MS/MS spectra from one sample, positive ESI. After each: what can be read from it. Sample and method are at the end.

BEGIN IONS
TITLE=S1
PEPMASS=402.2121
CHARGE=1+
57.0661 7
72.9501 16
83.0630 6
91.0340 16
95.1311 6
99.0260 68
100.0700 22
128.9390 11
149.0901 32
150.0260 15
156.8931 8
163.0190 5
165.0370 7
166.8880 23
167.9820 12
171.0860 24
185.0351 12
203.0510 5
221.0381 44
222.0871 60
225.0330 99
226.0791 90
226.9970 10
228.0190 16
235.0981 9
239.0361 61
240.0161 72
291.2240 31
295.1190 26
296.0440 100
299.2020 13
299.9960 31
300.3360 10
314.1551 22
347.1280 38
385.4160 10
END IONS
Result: Reads as siloxane background ion. This scan alone may not settle the call. tR 20.0 min.

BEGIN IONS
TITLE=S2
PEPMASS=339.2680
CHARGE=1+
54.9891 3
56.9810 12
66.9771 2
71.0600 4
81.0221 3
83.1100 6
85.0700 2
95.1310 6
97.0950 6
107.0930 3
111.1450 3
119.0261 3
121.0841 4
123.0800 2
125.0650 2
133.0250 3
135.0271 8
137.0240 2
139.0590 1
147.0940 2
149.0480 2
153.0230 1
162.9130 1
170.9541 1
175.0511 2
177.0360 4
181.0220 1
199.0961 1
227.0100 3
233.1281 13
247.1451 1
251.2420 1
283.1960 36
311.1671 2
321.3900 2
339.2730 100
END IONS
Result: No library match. Formula: undetermined. tR 20.0 min.

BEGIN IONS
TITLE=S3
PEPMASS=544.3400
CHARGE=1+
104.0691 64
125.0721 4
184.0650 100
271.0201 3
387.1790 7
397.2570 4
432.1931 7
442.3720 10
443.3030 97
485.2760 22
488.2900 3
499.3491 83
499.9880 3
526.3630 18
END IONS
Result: Ion formula probably C28H51NO7P+. tR 20.0 min.

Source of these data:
Sample origin: Homo sapiens
Acquired on: Orbitrap Eclipse
Study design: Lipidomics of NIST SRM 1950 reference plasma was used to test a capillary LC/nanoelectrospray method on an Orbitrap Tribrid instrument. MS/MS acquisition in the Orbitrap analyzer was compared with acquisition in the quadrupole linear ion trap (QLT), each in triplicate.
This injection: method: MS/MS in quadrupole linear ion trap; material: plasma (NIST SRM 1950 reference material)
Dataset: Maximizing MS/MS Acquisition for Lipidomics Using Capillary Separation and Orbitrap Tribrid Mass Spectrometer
